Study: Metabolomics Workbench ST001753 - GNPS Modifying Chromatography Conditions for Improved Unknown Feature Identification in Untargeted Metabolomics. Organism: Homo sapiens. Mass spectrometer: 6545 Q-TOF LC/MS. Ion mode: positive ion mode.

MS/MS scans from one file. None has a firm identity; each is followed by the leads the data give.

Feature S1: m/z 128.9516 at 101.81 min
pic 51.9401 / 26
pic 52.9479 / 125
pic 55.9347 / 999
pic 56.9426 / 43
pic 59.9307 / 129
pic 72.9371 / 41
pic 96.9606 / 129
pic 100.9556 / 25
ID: Reads as inorganic or metal-containing ion.

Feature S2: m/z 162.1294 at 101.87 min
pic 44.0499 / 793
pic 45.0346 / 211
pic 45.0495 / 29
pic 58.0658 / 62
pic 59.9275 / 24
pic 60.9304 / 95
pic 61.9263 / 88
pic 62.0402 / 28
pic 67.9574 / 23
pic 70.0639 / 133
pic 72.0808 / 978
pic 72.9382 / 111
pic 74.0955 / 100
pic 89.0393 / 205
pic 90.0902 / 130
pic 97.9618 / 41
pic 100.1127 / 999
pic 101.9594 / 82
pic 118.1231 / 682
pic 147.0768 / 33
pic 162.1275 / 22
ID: Small ions: 89.0393 C7H5+, 74.0955 C4H12N+, 72.0808 C4H10N+, 58.0658 C3H8N+, 44.0499 C2H6N+.

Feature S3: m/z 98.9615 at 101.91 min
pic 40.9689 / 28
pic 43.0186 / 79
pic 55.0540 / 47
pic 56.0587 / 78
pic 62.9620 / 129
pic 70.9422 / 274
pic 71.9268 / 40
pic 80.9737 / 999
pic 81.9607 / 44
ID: Reads as inorganic or metal-containing ion.

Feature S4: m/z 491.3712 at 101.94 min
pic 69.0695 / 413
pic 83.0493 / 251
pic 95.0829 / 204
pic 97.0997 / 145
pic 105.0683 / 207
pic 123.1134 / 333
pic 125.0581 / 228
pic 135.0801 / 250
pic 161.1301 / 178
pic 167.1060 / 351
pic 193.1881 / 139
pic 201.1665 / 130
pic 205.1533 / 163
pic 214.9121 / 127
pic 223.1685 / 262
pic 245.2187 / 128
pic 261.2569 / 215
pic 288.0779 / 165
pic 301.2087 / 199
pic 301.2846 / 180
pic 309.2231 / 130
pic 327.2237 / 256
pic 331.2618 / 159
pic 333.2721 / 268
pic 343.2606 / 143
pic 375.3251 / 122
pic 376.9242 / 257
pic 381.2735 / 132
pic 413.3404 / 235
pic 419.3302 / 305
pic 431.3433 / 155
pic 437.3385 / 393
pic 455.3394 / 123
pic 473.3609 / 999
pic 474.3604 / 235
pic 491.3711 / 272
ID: Best ion formula, uncertain: C30H51O5+. Much of the strong signal is not assigned to this ion.

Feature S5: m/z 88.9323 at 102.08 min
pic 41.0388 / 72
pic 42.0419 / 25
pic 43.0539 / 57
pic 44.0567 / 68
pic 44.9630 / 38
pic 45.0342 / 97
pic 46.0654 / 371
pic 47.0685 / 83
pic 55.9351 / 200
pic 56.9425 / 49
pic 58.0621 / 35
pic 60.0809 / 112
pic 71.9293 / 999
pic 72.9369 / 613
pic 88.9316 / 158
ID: Probably not a sample metabolite as such: iron adduct ion, FeHO2+.

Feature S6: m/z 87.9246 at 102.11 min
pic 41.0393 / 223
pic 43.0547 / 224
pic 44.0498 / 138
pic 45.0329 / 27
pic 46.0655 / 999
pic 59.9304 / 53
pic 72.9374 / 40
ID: Not annotated.

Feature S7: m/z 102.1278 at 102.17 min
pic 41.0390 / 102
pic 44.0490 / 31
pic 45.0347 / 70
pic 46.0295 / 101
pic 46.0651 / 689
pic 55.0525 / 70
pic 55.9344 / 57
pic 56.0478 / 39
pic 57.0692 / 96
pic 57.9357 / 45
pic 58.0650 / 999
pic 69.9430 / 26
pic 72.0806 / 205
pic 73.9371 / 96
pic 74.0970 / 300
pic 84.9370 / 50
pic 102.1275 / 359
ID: [M+H]+ of C6H15N, probably Triethylamine, CCN(CC)CC.
Chance of each structure for C6H15N [M+H]+: Triethylamine, CCN(CC)CC: 0.80; not listed: 0.20
Annotated peaks: 41.0390 C3H5+ loss of C3H11N; 46.0651 C2H8N+ loss of C4H8; 57.0692 C4H9+ loss of C2H7N; 58.0650 C3H8N+ loss of C3H8; 72.0806 C4H10N+ loss of C2H6; 74.0970 C4H12N+ loss of C2H4; 102.1275 C6H16N+ precursor

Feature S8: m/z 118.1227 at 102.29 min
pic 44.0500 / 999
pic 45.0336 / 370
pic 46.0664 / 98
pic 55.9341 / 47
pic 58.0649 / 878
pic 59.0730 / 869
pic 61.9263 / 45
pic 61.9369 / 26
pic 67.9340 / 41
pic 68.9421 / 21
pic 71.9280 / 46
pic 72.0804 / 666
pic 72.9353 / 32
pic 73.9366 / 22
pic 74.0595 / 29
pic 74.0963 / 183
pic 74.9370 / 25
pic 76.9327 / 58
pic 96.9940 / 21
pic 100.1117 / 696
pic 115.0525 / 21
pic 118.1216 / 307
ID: [M+H]+ of C6H15NO, probably N,N-Diethylethanolamine, CCN(CC)CCO.
Chance of each structure for C6H15NO [M+H]+: N,N-Diethylethanolamine, CCN(CC)CCO: 0.80; not listed: 0.20
Annotated peaks: 44.0500 C2H6N+ loss of C4H10O; 45.0336 C2H5O+ loss of C4H11N; 58.0649 C3H8N+ loss of C3H8O; 72.0804 C4H10N+ loss of C2H6O; 74.0963 C4H12N+ loss of C2H4O; 100.1117 C6H14N+ loss of H2O; 118.1216 C6H16NO+ precursor
